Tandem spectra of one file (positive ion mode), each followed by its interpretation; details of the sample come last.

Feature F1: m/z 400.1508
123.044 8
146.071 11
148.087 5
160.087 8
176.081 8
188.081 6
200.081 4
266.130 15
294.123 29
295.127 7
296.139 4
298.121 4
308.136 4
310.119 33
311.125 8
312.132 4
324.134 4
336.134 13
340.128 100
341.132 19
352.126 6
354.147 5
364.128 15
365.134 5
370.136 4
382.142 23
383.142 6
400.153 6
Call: Precursor loses 2 H2O to 364.128, C2H4O2 to 340.128, CH2O2 + H2O to 336.134. Likely formula C20H21N3O6 ([M+H]+, ion C20H22N3O6+). RT 90 s.

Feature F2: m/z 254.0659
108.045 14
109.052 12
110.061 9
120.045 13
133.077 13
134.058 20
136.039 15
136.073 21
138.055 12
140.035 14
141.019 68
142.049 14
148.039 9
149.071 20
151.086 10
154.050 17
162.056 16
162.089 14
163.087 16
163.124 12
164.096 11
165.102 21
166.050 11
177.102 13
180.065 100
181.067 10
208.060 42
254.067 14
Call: Precursor loses CH2O2 to 208.060, C2H2O3 to 180.065. Peaks explained: 208.060 C10H10NO4+, 180.065 C9H10NO3+, 154.050 C7H8NO3+, 141.019 C6H5O4+. Likely formula C11H11NO6 ([M+H]+, ion C11H12NO6+). Class: Carboxylic acids and derivatives. RT 84 s.

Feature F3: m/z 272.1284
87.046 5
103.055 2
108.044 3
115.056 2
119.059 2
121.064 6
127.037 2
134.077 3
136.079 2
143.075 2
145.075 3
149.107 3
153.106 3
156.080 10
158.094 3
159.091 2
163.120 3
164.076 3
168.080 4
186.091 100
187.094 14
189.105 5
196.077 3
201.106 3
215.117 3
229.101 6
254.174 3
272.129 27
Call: Candidate ion formulas, none certain: C16H18NO3+ (score 0.60, explains 33%). If right, neutral C16H17NO3, [M+H]+. Under C16H18NO3+: assigned ions: 186.091 C12H12NO+, 156.080 C11H10N+. RT 88 s.

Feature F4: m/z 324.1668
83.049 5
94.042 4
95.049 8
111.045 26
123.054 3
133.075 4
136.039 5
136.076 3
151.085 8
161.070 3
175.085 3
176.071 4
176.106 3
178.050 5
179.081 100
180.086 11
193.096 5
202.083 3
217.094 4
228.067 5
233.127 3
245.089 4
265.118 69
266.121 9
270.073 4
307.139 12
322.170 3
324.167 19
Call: Precursor loses NH3 to 307.139. By mass alone: 95.049 C6H7O+. RT 106 s.

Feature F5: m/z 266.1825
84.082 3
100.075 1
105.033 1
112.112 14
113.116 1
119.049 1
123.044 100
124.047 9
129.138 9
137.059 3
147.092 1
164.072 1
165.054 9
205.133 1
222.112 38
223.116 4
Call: By mass alone: 129.138 C7H17N2+, 112.112 C7H14N+. RT 88 s.

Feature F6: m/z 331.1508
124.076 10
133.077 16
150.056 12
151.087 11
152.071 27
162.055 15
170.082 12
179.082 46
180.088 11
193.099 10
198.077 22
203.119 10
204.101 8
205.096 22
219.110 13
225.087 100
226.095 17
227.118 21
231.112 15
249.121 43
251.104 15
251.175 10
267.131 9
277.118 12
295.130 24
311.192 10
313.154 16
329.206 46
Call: Precursor loses 2 H2O to 295.130, 3 H2O to 277.118, C6H12O6 to 151.087. By mass alone: 170.082 C8H12NO3+, 152.071 C8H10NO2+, 124.076 C7H10NO+. RT 99 s.

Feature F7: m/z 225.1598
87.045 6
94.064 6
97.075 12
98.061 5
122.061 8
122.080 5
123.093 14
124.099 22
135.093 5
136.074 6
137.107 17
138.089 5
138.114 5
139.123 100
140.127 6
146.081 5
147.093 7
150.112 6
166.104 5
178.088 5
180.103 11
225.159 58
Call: Precursor loses C2H7N to 180.103. Composition C12H21N2O2+; not identified further. This scan alone may not settle the call. RT 96 s.

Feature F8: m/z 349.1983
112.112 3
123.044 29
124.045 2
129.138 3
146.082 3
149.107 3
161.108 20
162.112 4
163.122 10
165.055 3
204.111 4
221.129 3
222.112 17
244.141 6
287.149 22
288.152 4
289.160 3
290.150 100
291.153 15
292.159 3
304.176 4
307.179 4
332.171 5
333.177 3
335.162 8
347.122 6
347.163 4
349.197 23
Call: By mass alone: 163.122 C10H15N2+, 123.044 C7H7O2+. Candidate ion formulas, none certain: C16H25N6O3+ (score 0.10, explains 70%). RT 101 s.

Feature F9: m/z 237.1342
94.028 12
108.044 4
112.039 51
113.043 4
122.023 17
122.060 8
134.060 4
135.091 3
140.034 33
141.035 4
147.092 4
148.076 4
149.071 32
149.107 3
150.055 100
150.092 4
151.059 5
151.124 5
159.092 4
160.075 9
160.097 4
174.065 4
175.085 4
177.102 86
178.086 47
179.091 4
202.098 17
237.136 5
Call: Precursor loses H2O + NH3 to 202.098. Best ion formula, uncertain: C11H17N4O2+. This spectrum alone may not be enough to confirm it. RT 87 s.

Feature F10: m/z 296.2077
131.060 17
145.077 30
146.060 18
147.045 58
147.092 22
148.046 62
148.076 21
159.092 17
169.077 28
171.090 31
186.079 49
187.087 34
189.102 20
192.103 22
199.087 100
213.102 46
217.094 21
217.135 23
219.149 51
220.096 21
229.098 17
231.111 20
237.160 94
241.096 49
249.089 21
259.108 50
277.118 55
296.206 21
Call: By mass alone: 131.060 C8H7N2+. RT 93 s.

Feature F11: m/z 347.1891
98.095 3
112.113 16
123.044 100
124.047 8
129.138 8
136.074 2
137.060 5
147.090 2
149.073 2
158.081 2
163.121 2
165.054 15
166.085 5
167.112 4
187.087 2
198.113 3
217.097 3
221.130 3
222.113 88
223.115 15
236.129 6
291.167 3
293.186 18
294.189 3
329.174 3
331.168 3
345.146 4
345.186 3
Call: By mass alone: 129.138 C7H17N2+, 112.113 C7H14N+. RT 90 s.

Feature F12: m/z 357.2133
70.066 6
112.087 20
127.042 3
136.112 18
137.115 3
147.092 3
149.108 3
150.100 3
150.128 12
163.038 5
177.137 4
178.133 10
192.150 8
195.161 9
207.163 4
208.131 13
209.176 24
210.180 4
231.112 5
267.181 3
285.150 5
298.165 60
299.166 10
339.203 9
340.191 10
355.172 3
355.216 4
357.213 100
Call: Precursor loses H2O to 339.203. Fragments: 298.165 C15H24NO5+, 209.176 C11H21N4+. Likely formula C16H28N4O5 ([M+H]+, ion C16H29N4O5+). RT 104 s.

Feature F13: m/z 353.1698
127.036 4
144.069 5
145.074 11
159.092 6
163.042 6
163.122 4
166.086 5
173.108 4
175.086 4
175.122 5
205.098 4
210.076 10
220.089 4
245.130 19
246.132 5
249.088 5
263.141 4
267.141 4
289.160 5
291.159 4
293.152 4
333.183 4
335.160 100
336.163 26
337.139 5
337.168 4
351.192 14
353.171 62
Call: By mass alone: 159.092 C10H11N2+. Candidate ion formulas, none certain: C17H25N2O6+ (score 0.45, explains 51%). RT 100 s.

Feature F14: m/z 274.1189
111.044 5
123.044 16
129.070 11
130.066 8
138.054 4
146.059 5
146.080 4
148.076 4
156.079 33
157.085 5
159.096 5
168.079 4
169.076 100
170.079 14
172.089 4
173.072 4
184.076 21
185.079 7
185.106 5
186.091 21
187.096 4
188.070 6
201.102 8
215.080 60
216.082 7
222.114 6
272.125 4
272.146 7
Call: Fragments: 215.080 C12H11N2O2+, 186.091 C12H12NO+, 169.076 C11H9N2+. Likely formula C14H15N3O3 ([M+H]+, ion C14H16N3O3+). RT 102 s.
Structure candidates for C14H15N3O3 [M+H]+, most likely first: NC(=O)CC1NC(C(=O)O)Cc2c1[nH]c1ccccc21 (in silico): 0.20; other: 0.80

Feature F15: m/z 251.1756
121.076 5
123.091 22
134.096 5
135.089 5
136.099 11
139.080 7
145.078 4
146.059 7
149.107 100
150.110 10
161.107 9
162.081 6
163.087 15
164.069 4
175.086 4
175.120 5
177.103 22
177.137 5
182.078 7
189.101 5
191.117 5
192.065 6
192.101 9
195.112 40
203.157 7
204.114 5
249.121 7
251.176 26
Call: Precursor loses C4H8 to 195.112. Peaks explained: 195.112 C10H15N2O2+, 149.107 C9H13N2+. Likely formula C14H22N2O2 ([M+H]+, ion C14H23N2O2+). RT 101 s.
Structure candidates for C14H22N2O2 [M+H]+, most likely first: 4-[6-(dimethylamino)-3-pyridinyl]-2,2-dimethyloxan-4-ol, CN(C)c1ccc(C2(O)CCOC(C)(C)C2)cn1: 0.13; other: 0.87

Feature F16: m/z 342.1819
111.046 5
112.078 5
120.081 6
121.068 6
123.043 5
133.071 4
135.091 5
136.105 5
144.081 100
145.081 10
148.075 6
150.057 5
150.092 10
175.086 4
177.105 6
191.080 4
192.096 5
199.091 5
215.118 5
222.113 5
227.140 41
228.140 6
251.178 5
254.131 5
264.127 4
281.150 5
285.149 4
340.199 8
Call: Peaks explained: 227.140 C11H19N2O3+, 150.092 C9H12NO+, 148.075 C9H10NO+, 144.081 C10H10N+. Likely formula C19H23N3O3 ([M+H]+, ion C19H24N3O3+). RT 101 s.

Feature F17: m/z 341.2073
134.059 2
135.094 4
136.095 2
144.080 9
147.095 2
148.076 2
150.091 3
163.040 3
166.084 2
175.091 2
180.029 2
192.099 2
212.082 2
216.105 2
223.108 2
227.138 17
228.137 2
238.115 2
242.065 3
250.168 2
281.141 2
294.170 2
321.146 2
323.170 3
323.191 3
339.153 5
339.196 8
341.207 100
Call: By mass alone: 150.091 C9H12NO+. RT 103 s.

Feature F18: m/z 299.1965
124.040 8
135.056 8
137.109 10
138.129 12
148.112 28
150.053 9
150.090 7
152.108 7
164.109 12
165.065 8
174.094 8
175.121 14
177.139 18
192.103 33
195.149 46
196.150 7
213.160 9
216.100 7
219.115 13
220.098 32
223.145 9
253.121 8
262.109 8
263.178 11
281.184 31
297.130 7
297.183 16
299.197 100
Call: By mass alone: 148.112 C10H14N+, 124.040 C6H6NO2+. RT 96 s.

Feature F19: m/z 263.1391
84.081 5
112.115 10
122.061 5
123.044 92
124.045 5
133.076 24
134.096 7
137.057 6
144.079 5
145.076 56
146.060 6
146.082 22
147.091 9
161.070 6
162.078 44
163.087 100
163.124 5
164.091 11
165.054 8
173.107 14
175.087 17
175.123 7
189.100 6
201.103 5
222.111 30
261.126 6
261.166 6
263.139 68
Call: Best ion formula, uncertain: C14H19N2O3+. RT 100 s.

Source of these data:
Species: Solanum tuberosum
Acquired on: maXis
Preparation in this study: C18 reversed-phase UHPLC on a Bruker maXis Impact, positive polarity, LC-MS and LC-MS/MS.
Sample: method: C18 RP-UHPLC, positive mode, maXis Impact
Title: Food potato 2018
